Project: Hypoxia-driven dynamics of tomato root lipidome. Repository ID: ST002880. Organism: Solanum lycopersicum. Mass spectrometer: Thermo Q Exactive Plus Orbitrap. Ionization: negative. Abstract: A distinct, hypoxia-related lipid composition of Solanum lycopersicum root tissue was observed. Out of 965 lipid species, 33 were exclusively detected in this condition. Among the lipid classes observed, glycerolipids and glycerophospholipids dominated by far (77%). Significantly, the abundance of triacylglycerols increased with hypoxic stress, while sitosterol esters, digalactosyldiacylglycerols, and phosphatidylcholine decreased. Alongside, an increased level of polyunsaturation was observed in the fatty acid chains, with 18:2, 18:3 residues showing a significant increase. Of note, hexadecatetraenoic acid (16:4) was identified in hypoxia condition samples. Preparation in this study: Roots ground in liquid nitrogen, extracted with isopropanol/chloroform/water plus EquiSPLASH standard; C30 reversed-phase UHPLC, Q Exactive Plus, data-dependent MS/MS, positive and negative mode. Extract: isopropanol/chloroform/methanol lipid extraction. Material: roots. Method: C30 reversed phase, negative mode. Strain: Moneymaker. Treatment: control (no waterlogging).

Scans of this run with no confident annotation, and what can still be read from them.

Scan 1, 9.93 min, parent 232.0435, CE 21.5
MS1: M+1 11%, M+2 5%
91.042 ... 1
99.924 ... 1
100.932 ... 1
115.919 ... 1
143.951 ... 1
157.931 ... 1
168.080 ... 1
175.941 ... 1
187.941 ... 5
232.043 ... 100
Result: Reads as inorganic or metal-containing ion.

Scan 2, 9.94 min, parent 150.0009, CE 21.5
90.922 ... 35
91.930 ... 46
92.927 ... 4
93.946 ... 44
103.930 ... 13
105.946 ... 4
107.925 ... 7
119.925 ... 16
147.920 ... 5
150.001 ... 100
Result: Reads as inorganic or metal-containing ion. The spectrum may be mixed.

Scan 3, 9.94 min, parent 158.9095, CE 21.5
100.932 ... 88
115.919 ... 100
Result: Reads as inorganic or metal-containing ion. The spectrum may be mixed.

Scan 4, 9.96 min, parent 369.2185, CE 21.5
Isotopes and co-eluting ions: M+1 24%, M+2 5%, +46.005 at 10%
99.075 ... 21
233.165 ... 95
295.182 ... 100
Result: Tentative composition C22H29N2O3-.
Assigned peaks: 233.165 C14H21N2O- | 295.182 C19H23N2O- loss of C3H6O2

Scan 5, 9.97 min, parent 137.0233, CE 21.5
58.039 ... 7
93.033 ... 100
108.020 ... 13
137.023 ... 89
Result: Reads as inorganic or metal-containing ion. This scan alone may not settle the call. The spectrum may be mixed.

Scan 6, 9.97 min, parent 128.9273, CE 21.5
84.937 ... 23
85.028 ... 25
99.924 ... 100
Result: Reads as inorganic or metal-containing ion. This scan alone may not settle the call. The spectrum may be mixed.

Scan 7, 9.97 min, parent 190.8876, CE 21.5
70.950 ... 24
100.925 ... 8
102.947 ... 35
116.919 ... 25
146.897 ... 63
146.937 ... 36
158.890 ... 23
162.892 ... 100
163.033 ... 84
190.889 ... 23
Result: Reads as inorganic or metal-containing ion. The spectrum may be mixed.

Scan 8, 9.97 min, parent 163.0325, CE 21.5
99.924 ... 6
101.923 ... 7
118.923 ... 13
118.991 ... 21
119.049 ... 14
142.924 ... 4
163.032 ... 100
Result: Reads as inorganic or metal-containing ion. This scan alone may not settle the call. The spectrum may be mixed.
